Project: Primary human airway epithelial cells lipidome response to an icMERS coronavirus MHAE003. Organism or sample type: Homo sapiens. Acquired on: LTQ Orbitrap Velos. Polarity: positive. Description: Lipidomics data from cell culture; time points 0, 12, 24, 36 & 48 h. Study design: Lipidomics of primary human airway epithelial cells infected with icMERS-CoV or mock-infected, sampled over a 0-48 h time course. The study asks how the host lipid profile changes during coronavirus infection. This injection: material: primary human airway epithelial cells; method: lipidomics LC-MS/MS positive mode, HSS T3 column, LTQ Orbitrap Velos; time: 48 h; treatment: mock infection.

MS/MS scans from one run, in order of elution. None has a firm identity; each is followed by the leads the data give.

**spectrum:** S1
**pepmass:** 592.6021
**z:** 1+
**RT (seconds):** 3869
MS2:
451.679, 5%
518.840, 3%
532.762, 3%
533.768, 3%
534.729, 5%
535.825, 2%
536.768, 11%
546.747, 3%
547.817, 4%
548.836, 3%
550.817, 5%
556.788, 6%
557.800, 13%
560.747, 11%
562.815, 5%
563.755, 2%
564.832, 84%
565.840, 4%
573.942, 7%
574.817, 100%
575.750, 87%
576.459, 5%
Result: Composition C39H78NO2+; not identified further. A better scan would help confirm this.

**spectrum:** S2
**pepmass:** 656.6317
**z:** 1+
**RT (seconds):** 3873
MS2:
252.268, 12% C17H34N+
262.253, 3%
264.268, 100% C18H34N+
280.300, 2%
282.279, 20% C18H36NO+
290.284, 11% C20H36N+
292.300, 18% C20H38N+
308.294, 2%
310.310, 3%
439.378, 2%
638.623, 3%
656.632, 4% C44H82NO2+ precursor
Result: Ion formula probably C44H82NO2+. Confidence 0.83.

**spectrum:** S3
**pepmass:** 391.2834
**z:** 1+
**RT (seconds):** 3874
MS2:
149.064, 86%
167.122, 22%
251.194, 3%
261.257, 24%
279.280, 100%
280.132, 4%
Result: Ion formula probably C24H39O4+. Some main peaks are unassigned, so the spectrum may be mixed.

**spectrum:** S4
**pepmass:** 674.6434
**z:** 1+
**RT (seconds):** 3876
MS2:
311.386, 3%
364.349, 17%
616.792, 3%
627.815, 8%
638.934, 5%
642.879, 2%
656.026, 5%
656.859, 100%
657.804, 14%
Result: Ion formula probably C44H84NO3+. A better scan would help confirm this. Some main peaks are unassigned, so the spectrum may be mixed.

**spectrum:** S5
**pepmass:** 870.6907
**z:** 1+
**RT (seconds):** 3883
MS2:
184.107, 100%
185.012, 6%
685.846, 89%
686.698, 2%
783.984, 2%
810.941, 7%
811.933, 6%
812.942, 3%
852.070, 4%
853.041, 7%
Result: Ion formula probably C50H97NO8P+. A better scan would help confirm this. Some main peaks are unassigned, so the spectrum may be mixed.

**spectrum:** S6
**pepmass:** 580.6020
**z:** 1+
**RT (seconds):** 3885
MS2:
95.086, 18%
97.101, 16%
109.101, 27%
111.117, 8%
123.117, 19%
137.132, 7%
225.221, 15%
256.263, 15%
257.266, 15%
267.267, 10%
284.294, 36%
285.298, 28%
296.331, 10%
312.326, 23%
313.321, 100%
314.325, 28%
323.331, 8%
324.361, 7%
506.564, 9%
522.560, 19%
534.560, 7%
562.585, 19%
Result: Composition C38H78NO2+; not identified further. A better scan would help confirm this.

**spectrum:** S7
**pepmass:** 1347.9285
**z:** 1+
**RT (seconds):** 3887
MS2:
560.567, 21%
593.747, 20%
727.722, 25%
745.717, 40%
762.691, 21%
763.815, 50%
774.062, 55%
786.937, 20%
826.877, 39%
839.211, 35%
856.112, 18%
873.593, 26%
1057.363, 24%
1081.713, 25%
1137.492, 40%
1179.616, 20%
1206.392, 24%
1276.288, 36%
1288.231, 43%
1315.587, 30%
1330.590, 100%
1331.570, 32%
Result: Ion formula probably C71H138NaO17P2+. Some main peaks are unassigned, so the spectrum may be mixed.

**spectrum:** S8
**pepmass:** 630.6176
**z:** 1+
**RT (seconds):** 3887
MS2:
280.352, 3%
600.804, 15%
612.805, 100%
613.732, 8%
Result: Composition C42H80NO2+; not identified further. A better scan would help confirm this. Some main peaks are unassigned, so the spectrum may be mixed.

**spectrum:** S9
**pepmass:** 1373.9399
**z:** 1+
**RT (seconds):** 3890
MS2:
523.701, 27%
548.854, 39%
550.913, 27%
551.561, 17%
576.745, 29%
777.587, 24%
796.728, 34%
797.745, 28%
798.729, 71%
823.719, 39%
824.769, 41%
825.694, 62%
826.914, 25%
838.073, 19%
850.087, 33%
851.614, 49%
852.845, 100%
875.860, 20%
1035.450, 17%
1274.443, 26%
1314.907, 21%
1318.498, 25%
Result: Ion formula probably C75H139O17P2+. Another ion of the same compound would help confirm this. Some main peaks are unassigned, so the spectrum may be mixed.

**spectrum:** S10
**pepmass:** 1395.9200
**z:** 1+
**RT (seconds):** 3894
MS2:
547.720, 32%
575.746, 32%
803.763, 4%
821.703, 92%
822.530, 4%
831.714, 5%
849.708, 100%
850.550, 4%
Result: Ion formula probably C75H138NaO17P2+. A better scan would help confirm this. Some main peaks are unassigned, so the spectrum may be mixed.

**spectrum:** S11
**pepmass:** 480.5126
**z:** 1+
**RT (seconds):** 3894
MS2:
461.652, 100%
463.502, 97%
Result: Ion formula probably C32H66NO+. A better scan would help confirm this.

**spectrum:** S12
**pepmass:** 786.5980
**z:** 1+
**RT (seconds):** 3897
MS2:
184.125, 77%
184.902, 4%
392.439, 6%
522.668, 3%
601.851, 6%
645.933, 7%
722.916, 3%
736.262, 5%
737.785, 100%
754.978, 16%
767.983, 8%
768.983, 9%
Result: Ion formula probably C44H85NO8P+. Some main peaks are unassigned, so the spectrum may be mixed.

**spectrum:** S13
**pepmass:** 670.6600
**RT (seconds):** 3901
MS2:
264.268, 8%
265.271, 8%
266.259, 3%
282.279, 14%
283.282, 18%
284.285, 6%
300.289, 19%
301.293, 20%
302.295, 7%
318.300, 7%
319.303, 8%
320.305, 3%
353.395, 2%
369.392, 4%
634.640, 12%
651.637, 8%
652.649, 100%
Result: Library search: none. Formula candidates: C44H84N3O+, score 0.11. Neutral losses: H2O to 652.649, 2 H2O to 634.640.

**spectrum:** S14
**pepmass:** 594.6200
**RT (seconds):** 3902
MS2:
95.086, 3%
98.096, 6% C6H12N+
109.101, 2%
112.112, 5% C7H14N+
239.237, 5% C16H31O+
267.268, 11% C18H35O+
280.300, 11% C19H38N+
284.295, 5% C18H38NO+
294.315, 8% C20H40N+
295.300, 11% C20H39O+
296.295, 2%
298.310, 5% C19H40NO+
308.331, 5% C21H42N+
310.310, 3%
312.326, 30% C20H42NO+
322.347, 4% C22H44N+
323.331, 5% C22H43O+
324.326, 5% C21H42NO+
326.341, 4% C21H44NO+
340.357, 12% C22H46NO+
576.607, 83% C39H78NO+ loss of H2O
594.616, 100% C39H80NO2+ precursor
Result: Likely formula C39H79NO2 ([M+H]+, ion C39H80NO2+). Confidence 0.87.

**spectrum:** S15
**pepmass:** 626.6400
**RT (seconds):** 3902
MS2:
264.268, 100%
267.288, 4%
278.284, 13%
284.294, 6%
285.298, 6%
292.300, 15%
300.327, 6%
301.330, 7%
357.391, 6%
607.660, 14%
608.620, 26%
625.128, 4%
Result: Reads as inorganic or metal-containing ion. A better scan would help confirm this. Confidence 0.78.

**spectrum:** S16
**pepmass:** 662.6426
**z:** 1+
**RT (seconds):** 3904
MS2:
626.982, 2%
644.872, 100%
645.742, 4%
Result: Composition C43H84NO3+; not identified further. A better scan would help confirm this. Some main peaks are unassigned, so the spectrum may be mixed.

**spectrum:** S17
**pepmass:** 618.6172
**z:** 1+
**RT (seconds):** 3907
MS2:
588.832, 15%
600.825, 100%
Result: Composition C41H80NO2+; not identified further. A better scan would help confirm this. Some main peaks are unassigned, so the spectrum may be mixed.

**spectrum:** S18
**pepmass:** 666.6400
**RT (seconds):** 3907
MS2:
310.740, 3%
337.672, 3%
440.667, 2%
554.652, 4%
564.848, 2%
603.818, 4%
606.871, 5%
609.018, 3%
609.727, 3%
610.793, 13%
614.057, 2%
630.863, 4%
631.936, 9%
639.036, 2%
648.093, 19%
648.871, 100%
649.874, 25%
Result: Ion formula probably C42H84NO4+. A better scan would help confirm this.

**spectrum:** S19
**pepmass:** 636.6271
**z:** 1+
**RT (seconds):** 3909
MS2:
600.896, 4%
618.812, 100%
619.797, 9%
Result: Ion formula probably C41H82NO3+.

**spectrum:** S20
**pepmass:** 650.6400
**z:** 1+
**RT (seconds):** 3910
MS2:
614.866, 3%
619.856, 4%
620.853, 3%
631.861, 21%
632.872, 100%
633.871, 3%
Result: Composition C42H84NO3+; not identified further. A better scan would help confirm this. Some main peaks are unassigned, so the spectrum may be mixed.

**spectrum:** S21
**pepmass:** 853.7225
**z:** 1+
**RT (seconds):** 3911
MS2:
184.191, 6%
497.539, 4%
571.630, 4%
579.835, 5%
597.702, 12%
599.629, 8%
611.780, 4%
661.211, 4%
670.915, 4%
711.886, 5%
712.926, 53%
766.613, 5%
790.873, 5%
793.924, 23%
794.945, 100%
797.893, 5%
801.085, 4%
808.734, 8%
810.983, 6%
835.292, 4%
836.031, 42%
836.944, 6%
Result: Ion formula probably C50H97N2O8+. Another ion of the same compound would help confirm this. Some main peaks are unassigned, so the spectrum may be mixed.

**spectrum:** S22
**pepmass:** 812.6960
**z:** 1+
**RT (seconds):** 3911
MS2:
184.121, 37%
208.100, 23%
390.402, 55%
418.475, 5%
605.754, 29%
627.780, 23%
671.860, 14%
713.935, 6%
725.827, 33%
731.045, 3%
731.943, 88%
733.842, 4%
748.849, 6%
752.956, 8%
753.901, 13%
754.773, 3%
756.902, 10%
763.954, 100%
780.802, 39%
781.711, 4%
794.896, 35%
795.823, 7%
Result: Ion formula probably C48H94NO8+. Some main peaks are unassigned, so the spectrum may be mixed.
